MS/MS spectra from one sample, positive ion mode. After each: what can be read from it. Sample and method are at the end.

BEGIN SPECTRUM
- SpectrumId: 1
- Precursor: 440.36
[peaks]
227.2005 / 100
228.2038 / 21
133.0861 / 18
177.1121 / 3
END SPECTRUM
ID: No formula scored well. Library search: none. Retention time: 28.3 min.

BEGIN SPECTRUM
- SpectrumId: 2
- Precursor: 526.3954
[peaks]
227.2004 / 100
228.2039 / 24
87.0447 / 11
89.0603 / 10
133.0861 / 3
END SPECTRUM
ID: By mass alone: 89.0603 C4H9O2+, 87.0447 C4H7O2+. No formula scored well. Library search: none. Retention time: 28.6 min.

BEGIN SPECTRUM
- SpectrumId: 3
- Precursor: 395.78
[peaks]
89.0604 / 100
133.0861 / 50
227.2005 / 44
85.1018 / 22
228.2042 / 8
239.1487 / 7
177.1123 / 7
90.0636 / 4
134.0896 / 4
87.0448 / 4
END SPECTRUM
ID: By mass alone: 89.0604 C4H9O2+, 85.1018 C6H13+. No formula scored well. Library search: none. Retention time: 28.4 min.

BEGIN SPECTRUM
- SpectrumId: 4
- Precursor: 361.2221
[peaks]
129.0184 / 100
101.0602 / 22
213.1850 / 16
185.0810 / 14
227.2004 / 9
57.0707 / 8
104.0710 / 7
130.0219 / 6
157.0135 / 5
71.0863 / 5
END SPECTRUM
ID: By mass alone: 104.0710 C4H10NO2+, 101.0602 C5H9O2+, 57.0707 C4H9+. No formula scored well. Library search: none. Retention time: 28.4 min.

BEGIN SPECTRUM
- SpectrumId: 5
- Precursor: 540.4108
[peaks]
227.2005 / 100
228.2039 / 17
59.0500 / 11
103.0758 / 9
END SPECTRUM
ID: By mass alone: 103.0758 C5H11O2+, 59.0500 C3H7O+. No formula scored well. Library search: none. Retention time: 28.5 min.

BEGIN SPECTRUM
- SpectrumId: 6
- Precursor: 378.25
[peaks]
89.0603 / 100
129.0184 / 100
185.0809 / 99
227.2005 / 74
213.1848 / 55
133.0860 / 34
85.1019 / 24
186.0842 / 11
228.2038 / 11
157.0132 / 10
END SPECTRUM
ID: By mass alone: 89.0603 C4H9O2+, 85.1019 C6H13+. No formula scored well. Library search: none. Retention time: 28.4 min.

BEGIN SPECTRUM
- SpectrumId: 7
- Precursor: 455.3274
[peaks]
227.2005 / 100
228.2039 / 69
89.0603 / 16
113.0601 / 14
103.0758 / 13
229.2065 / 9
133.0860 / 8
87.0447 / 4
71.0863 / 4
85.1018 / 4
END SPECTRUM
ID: By mass alone: 113.0601 C6H9O2+, 103.0758 C5H11O2+, 89.0603 C4H9O2+. No formula scored well. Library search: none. Retention time: 28.5 min.

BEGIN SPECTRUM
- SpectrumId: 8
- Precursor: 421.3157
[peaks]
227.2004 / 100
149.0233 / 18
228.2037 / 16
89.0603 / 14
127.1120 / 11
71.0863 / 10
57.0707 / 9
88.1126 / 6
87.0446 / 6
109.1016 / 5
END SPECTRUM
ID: By mass alone: 89.0603 C4H9O2+, 88.1126 C5H14N+, 87.0446 C4H7O2+, 71.0863 C5H11+, 57.0707 C4H9+. No formula scored well. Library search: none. Retention time: 28.6 min.

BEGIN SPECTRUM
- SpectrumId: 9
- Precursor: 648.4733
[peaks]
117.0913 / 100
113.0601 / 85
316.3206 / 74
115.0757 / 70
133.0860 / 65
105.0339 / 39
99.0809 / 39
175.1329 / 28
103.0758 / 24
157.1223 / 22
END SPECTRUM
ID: By mass alone: 117.0913 C6H13O2+, 115.0757 C6H11O2+, 113.0601 C6H9O2+, 103.0758 C5H11O2+, 99.0809 C6H11O+. No formula scored well. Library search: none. Retention time: 28.6 min.

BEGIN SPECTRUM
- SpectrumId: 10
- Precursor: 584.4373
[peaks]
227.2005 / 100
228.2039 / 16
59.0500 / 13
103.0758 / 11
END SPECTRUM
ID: By mass alone: 103.0758 C5H11O2+, 59.0500 C3H7O+. No formula scored well. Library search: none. Retention time: 28.6 min.

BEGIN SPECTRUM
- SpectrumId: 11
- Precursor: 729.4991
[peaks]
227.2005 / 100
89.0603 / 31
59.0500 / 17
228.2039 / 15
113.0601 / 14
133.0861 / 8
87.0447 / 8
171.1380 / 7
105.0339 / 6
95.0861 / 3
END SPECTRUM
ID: By mass alone: 113.0601 C6H9O2+, 89.0603 C4H9O2+, 87.0447 C4H7O2+, 59.0500 C3H7O+. No formula scored well. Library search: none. Retention time: 28.4 min.

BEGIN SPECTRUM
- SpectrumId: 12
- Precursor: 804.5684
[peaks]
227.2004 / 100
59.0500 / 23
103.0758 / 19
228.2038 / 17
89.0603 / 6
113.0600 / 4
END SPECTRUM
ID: By mass alone: 103.0758 C5H11O2+, 89.0603 C4H9O2+, 59.0500 C3H7O+. No formula scored well. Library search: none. Retention time: 28.6 min.

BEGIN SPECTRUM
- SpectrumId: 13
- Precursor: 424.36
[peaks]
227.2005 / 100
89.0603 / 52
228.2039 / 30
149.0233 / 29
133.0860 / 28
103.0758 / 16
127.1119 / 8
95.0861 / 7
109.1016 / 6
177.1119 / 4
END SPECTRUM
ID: By mass alone: 109.1016 C8H13+, 103.0758 C5H11O2+, 95.0861 C7H11+, 89.0603 C4H9O2+. No formula scored well. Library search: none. Retention time: 28.5 min.

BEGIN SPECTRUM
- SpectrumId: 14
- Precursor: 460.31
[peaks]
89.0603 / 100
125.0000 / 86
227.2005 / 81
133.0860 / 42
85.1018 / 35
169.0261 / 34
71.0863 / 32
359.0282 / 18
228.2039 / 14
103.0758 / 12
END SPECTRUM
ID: By mass alone: 103.0758 C5H11O2+, 89.0603 C4H9O2+, 85.1018 C6H13+, 71.0863 C5H11+. No formula scored well. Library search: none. Retention time: 28.4 min.

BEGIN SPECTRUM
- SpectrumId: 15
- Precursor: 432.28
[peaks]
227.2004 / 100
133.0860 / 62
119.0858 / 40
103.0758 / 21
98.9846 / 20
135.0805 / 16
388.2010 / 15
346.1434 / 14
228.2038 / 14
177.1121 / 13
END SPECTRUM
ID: By mass alone: 119.0858 C9H11+, 103.0758 C5H11O2+. No formula scored well. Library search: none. Retention time: 28.5 min.

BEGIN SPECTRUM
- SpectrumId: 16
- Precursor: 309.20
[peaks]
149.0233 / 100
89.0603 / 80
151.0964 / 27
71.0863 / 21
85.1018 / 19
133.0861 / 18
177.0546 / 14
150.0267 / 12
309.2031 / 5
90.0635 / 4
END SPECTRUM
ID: By mass alone: 89.0603 C4H9O2+, 85.1018 C6H13+, 71.0863 C5H11+. No formula scored well. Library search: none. Retention time: 28.6 min.

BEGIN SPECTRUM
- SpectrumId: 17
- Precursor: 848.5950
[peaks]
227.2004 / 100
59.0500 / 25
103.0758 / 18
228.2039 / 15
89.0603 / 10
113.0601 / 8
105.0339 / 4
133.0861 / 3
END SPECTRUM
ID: By mass alone: 113.0601 C6H9O2+, 103.0758 C5H11O2+, 89.0603 C4H9O2+, 59.0500 C3H7O+. No formula scored well. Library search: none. Retention time: 28.5 min.

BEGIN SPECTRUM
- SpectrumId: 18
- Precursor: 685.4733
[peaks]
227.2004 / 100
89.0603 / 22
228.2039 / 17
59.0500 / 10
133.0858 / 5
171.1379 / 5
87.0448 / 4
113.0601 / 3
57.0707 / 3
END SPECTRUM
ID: By mass alone: 89.0603 C4H9O2+, 59.0500 C3H7O+. No formula scored well. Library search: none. Retention time: 28.6 min.

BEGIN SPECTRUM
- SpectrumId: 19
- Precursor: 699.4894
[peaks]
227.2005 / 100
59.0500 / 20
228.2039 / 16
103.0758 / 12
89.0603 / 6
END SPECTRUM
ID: By mass alone: 103.0758 C5H11O2+, 89.0603 C4H9O2+, 59.0500 C3H7O+. No formula scored well. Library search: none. Retention time: 28.6 min.

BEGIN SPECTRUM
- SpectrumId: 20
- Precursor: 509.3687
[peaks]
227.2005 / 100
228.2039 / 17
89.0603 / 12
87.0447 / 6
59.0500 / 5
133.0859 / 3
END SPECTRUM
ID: By mass alone: 89.0603 C4H9O2+, 87.0447 C4H7O2+, 59.0500 C3H7O+. No formula scored well. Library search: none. Retention time: 28.5 min.

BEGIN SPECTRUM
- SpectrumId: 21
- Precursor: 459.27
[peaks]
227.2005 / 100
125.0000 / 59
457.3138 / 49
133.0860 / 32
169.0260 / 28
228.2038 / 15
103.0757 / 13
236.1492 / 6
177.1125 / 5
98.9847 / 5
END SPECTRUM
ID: By mass alone: 103.0757 C5H11O2+. No formula scored well. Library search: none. Retention time: 28.5 min.

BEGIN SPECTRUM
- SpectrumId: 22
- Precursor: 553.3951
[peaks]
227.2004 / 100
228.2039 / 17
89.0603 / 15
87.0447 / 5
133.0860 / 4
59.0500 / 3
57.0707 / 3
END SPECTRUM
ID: By mass alone: 89.0603 C4H9O2+, 87.0447 C4H7O2+. No formula scored well. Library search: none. Retention time: 28.5 min.

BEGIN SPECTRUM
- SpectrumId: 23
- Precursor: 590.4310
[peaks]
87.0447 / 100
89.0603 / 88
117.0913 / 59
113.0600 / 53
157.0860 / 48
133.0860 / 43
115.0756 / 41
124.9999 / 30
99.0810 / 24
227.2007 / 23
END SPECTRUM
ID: By mass alone: 117.0913 C6H13O2+, 115.0756 C6H11O2+, 113.0600 C6H9O2+, 99.0810 C6H11O+, 89.0603 C4H9O2+, 87.0447 C4H7O2+. No formula scored well. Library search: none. Retention time: 28.5 min.

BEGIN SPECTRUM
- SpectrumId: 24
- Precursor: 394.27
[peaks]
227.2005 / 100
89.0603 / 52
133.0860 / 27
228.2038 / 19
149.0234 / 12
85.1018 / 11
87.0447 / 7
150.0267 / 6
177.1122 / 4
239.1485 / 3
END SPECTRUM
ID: By mass alone: 89.0603 C4H9O2+, 87.0447 C4H7O2+, 85.1018 C6H13+. No formula scored well. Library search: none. Retention time: 28.5 min.

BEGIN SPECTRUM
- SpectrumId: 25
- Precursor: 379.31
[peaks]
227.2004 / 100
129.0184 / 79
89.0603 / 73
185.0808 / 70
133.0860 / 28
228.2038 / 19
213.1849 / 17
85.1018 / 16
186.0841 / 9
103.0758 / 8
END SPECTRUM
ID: By mass alone: 103.0758 C5H11O2+, 89.0603 C4H9O2+, 85.1018 C6H13+. No formula scored well. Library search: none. Retention time: 28.6 min.

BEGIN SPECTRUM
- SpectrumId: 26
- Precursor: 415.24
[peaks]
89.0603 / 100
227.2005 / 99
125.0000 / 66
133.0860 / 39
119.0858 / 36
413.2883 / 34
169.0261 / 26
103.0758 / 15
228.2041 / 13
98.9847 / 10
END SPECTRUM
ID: By mass alone: 119.0858 C9H11+, 103.0758 C5H11O2+, 89.0603 C4H9O2+. No formula scored well. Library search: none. Retention time: 28.5 min.

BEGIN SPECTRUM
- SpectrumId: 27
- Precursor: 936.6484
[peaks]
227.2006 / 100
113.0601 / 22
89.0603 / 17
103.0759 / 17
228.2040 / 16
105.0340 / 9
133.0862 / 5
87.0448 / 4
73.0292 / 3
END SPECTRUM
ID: By mass alone: 113.0601 C6H9O2+, 103.0759 C5H11O2+, 89.0603 C4H9O2+. No formula scored well. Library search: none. Retention time: 28.4 min.

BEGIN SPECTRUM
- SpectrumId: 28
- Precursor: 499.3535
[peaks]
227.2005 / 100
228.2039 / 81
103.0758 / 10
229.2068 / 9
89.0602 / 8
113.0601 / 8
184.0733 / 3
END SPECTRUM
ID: By mass alone: 113.0601 C6H9O2+, 103.0758 C5H11O2+, 89.0602 C4H9O2+. No formula scored well. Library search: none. Retention time: 28.4 min.

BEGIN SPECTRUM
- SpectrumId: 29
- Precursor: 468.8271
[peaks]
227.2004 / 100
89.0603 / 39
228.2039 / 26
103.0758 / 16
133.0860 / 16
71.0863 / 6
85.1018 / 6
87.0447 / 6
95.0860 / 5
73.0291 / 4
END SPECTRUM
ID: By mass alone: 103.0758 C5H11O2+, 95.0860 C7H11+, 89.0603 C4H9O2+, 87.0447 C4H7O2+, 85.1018 C6H13+, 71.0863 C5H11+. No formula scored well. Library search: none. Retention time: 28.6 min.

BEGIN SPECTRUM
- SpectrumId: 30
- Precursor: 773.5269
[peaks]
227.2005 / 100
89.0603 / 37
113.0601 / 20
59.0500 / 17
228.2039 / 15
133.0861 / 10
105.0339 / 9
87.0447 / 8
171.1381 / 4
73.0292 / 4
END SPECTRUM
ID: By mass alone: 113.0601 C6H9O2+, 89.0603 C4H9O2+, 87.0447 C4H7O2+, 59.0500 C3H7O+. No formula scored well. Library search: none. Retention time: 28.4 min.

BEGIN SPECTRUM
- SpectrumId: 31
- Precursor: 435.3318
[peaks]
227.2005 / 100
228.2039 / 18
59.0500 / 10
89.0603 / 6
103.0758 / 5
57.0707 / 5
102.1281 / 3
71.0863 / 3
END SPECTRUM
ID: By mass alone: 89.0603 C4H9O2+, 59.0500 C3H7O+. No formula scored well. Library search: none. Retention time: 28.5 min.

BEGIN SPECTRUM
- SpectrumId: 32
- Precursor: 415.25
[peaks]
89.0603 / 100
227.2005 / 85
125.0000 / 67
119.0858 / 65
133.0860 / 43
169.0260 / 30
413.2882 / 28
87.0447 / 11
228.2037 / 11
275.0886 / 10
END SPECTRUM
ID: By mass alone: 119.0858 C9H11+, 89.0603 C4H9O2+, 87.0447 C4H7O2+. No formula scored well. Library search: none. Retention time: 28.3 min.

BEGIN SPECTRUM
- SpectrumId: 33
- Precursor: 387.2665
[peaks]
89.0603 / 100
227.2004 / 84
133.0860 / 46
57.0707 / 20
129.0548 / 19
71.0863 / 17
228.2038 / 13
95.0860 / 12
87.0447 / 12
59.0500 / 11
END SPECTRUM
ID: By mass alone: 95.0860 C7H11+, 89.0603 C4H9O2+, 87.0447 C4H7O2+, 71.0863 C5H11+, 59.0500 C3H7O+, 57.0707 C4H9+. No formula scored well. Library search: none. Retention time: 28.4 min.

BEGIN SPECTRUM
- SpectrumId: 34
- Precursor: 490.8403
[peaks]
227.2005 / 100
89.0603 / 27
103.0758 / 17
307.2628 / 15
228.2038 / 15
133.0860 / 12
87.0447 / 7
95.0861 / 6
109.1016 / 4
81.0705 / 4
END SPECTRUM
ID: By mass alone: 103.0758 C5H11O2+, 95.0861 C7H11+, 89.0603 C4H9O2+, 87.0447 C4H7O2+. No formula scored well. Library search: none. Retention time: 28.3 min.

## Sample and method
Species: Theonella swinhoei
Instrument: Q Exactive
Preparation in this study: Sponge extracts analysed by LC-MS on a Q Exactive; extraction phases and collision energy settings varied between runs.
Dataset: Theonella swinhoei (white chemotype)
